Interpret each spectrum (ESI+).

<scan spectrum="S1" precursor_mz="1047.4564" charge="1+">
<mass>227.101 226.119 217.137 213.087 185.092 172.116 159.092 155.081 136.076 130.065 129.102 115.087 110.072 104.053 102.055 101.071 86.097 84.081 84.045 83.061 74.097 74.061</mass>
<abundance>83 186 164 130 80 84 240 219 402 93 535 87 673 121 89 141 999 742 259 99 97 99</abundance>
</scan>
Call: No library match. No formula scored well. By mass alone: 115.087 C5H11N2O+, 110.072 C5H8N3+, 102.055 C4H8NO2+, 101.071 C4H9N2O+, 86.097 C5H12N+, 84.081 C5H10N+, 84.045 C4H6NO+, 83.061 C4H7N2+. Commonly read as 110.072 (histidine immonium), 86.097 (leucine or isoleucine immonium), 84.081 (lysine or pipecolate immonium), though other structures fit. RT 570 s.

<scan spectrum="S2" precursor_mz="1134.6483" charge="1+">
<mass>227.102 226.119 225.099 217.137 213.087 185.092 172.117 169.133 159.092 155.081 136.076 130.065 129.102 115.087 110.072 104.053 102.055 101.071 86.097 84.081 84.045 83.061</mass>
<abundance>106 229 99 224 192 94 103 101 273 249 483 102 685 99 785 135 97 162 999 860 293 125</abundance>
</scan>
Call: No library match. No formula scored well. By mass alone: 169.133 C9H17N2O+, 115.087 C5H11N2O+, 110.072 C5H8N3+, 102.055 C4H8NO2+, 101.071 C4H9N2O+, 86.097 C5H12N+, 84.081 C5H10N+, 84.045 C4H6NO+, 83.061 C4H7N2+. Commonly read as 110.072 (histidine immonium), 86.097 (leucine or isoleucine immonium), 84.081 (lysine or pipecolate immonium), though other structures fit. RT 584 s.

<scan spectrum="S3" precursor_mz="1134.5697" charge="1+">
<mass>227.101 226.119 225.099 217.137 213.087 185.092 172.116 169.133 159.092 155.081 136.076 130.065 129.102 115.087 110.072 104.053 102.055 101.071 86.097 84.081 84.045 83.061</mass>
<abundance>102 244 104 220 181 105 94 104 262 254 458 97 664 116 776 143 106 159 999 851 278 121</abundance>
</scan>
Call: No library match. No formula scored well. By mass alone: 169.133 C9H17N2O+, 115.087 C5H11N2O+, 110.072 C5H8N3+, 102.055 C4H8NO2+, 101.071 C4H9N2O+, 86.097 C5H12N+, 84.081 C5H10N+, 84.045 C4H6NO+, 83.061 C4H7N2+. Commonly read as 110.072 (histidine immonium), 86.097 (leucine or isoleucine immonium), 84.081 (lysine or pipecolate immonium), though other structures fit. RT 586 s.

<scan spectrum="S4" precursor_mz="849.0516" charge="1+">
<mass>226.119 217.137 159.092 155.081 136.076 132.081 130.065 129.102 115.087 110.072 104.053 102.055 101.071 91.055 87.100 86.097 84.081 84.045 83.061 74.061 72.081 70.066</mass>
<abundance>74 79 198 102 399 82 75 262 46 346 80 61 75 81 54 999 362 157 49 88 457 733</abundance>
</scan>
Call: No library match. No formula scored well. By mass alone: 110.072 C5H8N3+, 102.055 C4H8NO2+, 101.071 C4H9N2O+, 91.055 C7H7+, 86.097 C5H12N+, 84.081 C5H10N+, 84.045 C4H6NO+. Commonly read as 110.072 (histidine immonium), 86.097 (leucine or isoleucine immonium), 84.081 (lysine or pipecolate immonium), though other structures fit. RT 592 s.

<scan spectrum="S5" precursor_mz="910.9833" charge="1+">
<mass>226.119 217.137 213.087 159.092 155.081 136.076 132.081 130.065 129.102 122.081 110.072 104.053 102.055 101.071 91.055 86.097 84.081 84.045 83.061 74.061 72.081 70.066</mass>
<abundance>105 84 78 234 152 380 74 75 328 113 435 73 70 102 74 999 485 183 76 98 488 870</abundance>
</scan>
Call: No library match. No formula scored well. By mass alone: 122.081 C4H12NO3+, 110.072 C5H8N3+, 102.055 C4H8NO2+, 101.071 C4H9N2O+, 91.055 C7H7+, 86.097 C5H12N+, 84.081 C5H10N+, 84.045 C4H6NO+, 83.061 C4H7N2+, 74.061 C3H8NO+. Commonly read as 110.072 (histidine immonium), 86.097 (leucine or isoleucine immonium), 84.081 (lysine or pipecolate immonium), though other structures fit. RT 592 s.

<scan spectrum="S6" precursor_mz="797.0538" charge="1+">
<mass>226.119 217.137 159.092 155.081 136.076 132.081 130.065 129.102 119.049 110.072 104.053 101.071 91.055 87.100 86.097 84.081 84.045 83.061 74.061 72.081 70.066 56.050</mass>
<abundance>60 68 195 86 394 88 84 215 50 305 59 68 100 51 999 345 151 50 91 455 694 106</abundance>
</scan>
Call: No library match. No formula scored well. By mass alone: 110.072 C5H8N3+, 101.071 C4H9N2O+, 91.055 C7H7+, 86.097 C5H12N+, 84.081 C5H10N+, 84.045 C4H6NO+. Commonly read as 110.072 (histidine immonium), 86.097 (leucine or isoleucine immonium), 84.081 (lysine or pipecolate immonium), though other structures fit. RT 593 s.

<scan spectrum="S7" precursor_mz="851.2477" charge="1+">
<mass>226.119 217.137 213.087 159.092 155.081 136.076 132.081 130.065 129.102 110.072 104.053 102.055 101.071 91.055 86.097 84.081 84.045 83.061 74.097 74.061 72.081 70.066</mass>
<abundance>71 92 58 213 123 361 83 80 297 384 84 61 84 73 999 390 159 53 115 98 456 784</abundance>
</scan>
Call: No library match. No formula scored well. By mass alone: 110.072 C5H8N3+, 102.055 C4H8NO2+, 101.071 C4H9N2O+, 91.055 C7H7+, 86.097 C5H12N+, 84.081 C5H10N+, 84.045 C4H6NO+, 83.061 C4H7N2+, 74.097 C4H12N+. Commonly read as 110.072 (histidine immonium), 86.097 (leucine or isoleucine immonium), 84.081 (lysine or pipecolate immonium), though other structures fit. RT 596 s.

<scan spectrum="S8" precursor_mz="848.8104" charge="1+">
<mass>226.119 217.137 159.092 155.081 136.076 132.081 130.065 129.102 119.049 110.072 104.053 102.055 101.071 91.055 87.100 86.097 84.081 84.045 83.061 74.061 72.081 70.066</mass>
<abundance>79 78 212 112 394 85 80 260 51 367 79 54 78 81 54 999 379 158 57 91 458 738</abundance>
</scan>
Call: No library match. No formula scored well. By mass alone: 110.072 C5H8N3+, 102.055 C4H8NO2+, 101.071 C4H9N2O+, 91.055 C7H7+, 86.097 C5H12N+, 84.081 C5H10N+, 84.045 C4H6NO+, 83.061 C4H7N2+, 74.061 C3H8NO+. Commonly read as 110.072 (histidine immonium), 86.097 (leucine or isoleucine immonium), 84.081 (lysine or pipecolate immonium), though other structures fit. RT 597 s.

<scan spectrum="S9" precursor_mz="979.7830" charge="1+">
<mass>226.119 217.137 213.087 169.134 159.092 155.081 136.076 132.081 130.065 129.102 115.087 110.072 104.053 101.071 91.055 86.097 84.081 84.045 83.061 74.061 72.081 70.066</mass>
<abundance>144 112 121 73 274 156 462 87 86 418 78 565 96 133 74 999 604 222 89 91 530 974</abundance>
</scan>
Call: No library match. No formula scored well. By mass alone: 169.134 C9H17N2O+, 115.087 C5H11N2O+, 110.072 C5H8N3+, 101.071 C4H9N2O+, 91.055 C7H7+, 86.097 C5H12N+, 84.081 C5H10N+, 84.045 C4H6NO+, 83.061 C4H7N2+. Commonly read as 110.072 (histidine immonium), 86.097 (leucine or isoleucine immonium), 84.081 (lysine or pipecolate immonium), though other structures fit. RT 598 s.

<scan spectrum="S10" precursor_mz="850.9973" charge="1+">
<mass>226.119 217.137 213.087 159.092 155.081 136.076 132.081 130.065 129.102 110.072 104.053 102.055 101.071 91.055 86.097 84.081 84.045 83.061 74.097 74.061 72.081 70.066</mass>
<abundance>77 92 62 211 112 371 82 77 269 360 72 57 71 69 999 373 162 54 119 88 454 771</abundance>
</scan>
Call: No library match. No formula scored well. By mass alone: 110.072 C5H8N3+, 102.055 C4H8NO2+, 101.071 C4H9N2O+, 91.055 C7H7+, 86.097 C5H12N+, 84.081 C5H10N+, 84.045 C4H6NO+, 83.061 C4H7N2+. Commonly read as 110.072 (histidine immonium), 86.097 (leucine or isoleucine immonium), 84.081 (lysine or pipecolate immonium), though other structures fit. RT 604 s.

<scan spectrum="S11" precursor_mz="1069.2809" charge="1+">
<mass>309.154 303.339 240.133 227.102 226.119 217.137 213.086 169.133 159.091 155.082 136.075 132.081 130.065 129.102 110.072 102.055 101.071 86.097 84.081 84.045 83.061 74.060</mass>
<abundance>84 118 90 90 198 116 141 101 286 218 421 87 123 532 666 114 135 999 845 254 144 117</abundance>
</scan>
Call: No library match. No formula scored well. By mass alone: 110.072 C5H8N3+, 102.055 C4H8NO2+, 101.071 C4H9N2O+, 86.097 C5H12N+, 84.081 C5H10N+, 84.045 C4H6NO+, 83.061 C4H7N2+, 74.060 C3H8NO+. Commonly read as 110.072 (histidine immonium), 86.097 (leucine or isoleucine immonium), 84.081 (lysine or pipecolate immonium), though other structures fit. RT 605 s.

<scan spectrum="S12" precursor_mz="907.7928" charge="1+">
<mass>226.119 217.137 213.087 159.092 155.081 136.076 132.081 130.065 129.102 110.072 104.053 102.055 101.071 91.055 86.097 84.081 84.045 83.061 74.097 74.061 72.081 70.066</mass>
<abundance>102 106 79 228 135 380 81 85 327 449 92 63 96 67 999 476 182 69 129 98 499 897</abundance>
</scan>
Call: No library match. No formula scored well. By mass alone: 110.072 C5H8N3+, 102.055 C4H8NO2+, 101.071 C4H9N2O+, 91.055 C7H7+, 86.097 C5H12N+, 84.081 C5H10N+, 84.045 C4H6NO+, 83.061 C4H7N2+. Commonly read as 110.072 (histidine immonium), 86.097 (leucine or isoleucine immonium), 84.081 (lysine or pipecolate immonium), though other structures fit. RT 605 s.

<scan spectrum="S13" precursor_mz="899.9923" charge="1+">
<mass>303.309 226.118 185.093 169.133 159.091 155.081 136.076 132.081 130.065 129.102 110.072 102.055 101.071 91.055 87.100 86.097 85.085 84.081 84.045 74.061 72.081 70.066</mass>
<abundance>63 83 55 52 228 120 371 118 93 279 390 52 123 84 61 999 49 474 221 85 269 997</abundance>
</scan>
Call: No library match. No formula scored well. By mass alone: 110.072 C5H8N3+, 102.055 C4H8NO2+, 101.071 C4H9N2O+, 91.055 C7H7+, 86.097 C5H12N+, 84.081 C5H10N+, 84.045 C4H6NO+, 74.061 C3H8NO+. Commonly read as 110.072 (histidine immonium), 86.097 (leucine or isoleucine immonium), 84.081 (lysine or pipecolate immonium), though other structures fit. RT 606 s.

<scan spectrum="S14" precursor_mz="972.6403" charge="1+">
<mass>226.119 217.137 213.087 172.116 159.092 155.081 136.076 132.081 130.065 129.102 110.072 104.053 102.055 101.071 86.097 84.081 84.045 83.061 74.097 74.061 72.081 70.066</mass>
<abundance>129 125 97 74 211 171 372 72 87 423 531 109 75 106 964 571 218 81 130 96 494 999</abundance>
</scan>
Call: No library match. No formula scored well. By mass alone: 110.072 C5H8N3+, 102.055 C4H8NO2+, 101.071 C4H9N2O+, 86.097 C5H12N+, 84.081 C5H10N+, 84.045 C4H6NO+, 83.061 C4H7N2+, 74.097 C4H12N+, 74.061 C3H8NO+. Commonly read as 110.072 (histidine immonium), 86.097 (leucine or isoleucine immonium), 84.081 (lysine or pipecolate immonium), though other structures fit. RT 607 s.

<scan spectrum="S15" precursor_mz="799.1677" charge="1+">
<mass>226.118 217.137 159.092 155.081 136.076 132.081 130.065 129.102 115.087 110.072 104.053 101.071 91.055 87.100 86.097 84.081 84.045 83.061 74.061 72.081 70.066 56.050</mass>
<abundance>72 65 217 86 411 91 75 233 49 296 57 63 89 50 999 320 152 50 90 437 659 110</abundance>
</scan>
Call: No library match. No formula scored well. By mass alone: 110.072 C5H8N3+, 101.071 C4H9N2O+, 91.055 C7H7+, 86.097 C5H12N+, 84.081 C5H10N+, 84.045 C4H6NO+, 83.061 C4H7N2+, 74.061 C3H8NO+. Commonly read as 110.072 (histidine immonium), 86.097 (leucine or isoleucine immonium), 84.081 (lysine or pipecolate immonium), though other structures fit. RT 609 s.

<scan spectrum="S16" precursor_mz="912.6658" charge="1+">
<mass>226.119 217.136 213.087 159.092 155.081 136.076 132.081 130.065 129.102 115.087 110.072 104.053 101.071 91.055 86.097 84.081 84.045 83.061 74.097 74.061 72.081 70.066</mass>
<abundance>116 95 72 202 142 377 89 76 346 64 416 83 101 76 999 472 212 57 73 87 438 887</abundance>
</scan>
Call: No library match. No formula scored well. By mass alone: 115.087 C5H11N2O+, 110.072 C5H8N3+, 101.071 C4H9N2O+, 91.055 C7H7+, 86.097 C5H12N+, 84.081 C5H10N+, 84.045 C4H6NO+, 83.061 C4H7N2+, 72.081 C4H10N+. Commonly read as 110.072 (histidine immonium), 86.097 (leucine or isoleucine immonium), 84.081 (lysine or pipecolate immonium), though other structures fit. RT 611 s.

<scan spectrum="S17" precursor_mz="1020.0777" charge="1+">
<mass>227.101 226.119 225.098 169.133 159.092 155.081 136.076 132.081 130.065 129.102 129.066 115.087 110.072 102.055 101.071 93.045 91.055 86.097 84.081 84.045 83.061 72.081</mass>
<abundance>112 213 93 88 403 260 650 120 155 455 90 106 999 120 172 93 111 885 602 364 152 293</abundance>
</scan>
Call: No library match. No formula scored well. By mass alone: 169.133 C9H17N2O+, 129.066 C5H9N2O2+, 115.087 C5H11N2O+, 110.072 C5H8N3+, 102.055 C4H8NO2+, 101.071 C4H9N2O+, 93.045 C5H5N2+, 91.055 C7H7+, 86.097 C5H12N+, 84.081 C5H10N+, 84.045 C4H6NO+, 83.061 C4H7N2+. Commonly read as 110.072 (histidine immonium), 86.097 (leucine or isoleucine immonium), 84.081 (lysine or pipecolate immonium), though other structures fit. RT 612 s.

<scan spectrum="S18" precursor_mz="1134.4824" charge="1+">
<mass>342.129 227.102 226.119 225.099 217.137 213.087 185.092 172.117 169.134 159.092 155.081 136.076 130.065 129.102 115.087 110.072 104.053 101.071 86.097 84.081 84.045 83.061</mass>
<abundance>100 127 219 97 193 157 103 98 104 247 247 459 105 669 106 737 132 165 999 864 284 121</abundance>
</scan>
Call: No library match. No formula scored well. By mass alone: 169.134 C9H17N2O+, 115.087 C5H11N2O+, 110.072 C5H8N3+, 101.071 C4H9N2O+, 86.097 C5H12N+, 84.081 C5H10N+, 84.045 C4H6NO+, 83.061 C4H7N2+. Commonly read as 110.072 (histidine immonium), 86.097 (leucine or isoleucine immonium), 84.081 (lysine or pipecolate immonium), though other structures fit. RT 615 s.

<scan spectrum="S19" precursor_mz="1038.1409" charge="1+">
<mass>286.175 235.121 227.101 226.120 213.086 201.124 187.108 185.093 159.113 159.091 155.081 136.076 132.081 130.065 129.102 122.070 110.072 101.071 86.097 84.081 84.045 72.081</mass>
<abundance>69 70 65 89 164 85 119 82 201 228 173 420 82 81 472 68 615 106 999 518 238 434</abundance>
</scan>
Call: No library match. No formula scored well. By mass alone: 159.113 C7H15N2O2+, 110.072 C5H8N3+, 101.071 C4H9N2O+, 86.097 C5H12N+, 84.081 C5H10N+, 84.045 C4H6NO+. Commonly read as 110.072 (histidine immonium), 86.097 (leucine or isoleucine immonium), 84.081 (lysine or pipecolate immonium), though other structures fit. RT 617 s.

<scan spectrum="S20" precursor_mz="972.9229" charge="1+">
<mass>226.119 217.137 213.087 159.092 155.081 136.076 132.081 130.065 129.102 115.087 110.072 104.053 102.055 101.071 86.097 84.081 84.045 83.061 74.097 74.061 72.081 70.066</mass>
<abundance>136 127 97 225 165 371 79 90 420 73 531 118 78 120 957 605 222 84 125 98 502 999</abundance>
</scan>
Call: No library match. No formula scored well. By mass alone: 115.087 C5H11N2O+, 110.072 C5H8N3+, 102.055 C4H8NO2+, 101.071 C4H9N2O+, 86.097 C5H12N+, 84.081 C5H10N+, 84.045 C4H6NO+, 83.061 C4H7N2+. Commonly read as 110.072 (histidine immonium), 86.097 (leucine or isoleucine immonium), 84.081 (lysine or pipecolate immonium), though other structures fit. RT 617 s.

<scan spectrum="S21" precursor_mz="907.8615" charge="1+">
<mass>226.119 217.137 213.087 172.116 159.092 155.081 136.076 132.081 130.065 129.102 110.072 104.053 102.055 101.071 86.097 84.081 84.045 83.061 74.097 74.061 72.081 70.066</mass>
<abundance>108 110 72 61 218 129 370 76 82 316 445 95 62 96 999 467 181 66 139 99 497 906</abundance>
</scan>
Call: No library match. No formula scored well. By mass alone: 110.072 C5H8N3+, 102.055 C4H8NO2+, 101.071 C4H9N2O+, 86.097 C5H12N+, 84.081 C5H10N+, 84.045 C4H6NO+, 83.061 C4H7N2+. Commonly read as 110.072 (histidine immonium), 86.097 (leucine or isoleucine immonium), 84.081 (lysine or pipecolate immonium), though other structures fit. RT 622 s.

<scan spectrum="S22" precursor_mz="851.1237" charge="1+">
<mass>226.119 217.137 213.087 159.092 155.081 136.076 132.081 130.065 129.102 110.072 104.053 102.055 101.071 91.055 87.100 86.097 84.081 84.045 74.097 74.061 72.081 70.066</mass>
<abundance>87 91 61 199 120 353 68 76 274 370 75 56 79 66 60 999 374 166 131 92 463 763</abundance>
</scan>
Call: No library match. No formula scored well. By mass alone: 110.072 C5H8N3+, 102.055 C4H8NO2+, 101.071 C4H9N2O+, 91.055 C7H7+, 86.097 C5H12N+, 84.081 C5H10N+, 84.045 C4H6NO+, 74.097 C4H12N+. Commonly read as 110.072 (histidine immonium), 86.097 (leucine or isoleucine immonium), 84.081 (lysine or pipecolate immonium), though other structures fit. RT 625 s.

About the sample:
MS platform: Q Exactive HF
Study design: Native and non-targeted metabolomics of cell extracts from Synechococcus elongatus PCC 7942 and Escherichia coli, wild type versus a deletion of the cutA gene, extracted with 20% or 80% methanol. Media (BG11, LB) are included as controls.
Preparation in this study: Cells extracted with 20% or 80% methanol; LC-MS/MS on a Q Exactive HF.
Run type: pooled QC
Study: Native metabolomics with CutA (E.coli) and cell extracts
Tags: Native metabolomics, CutA
MassIVE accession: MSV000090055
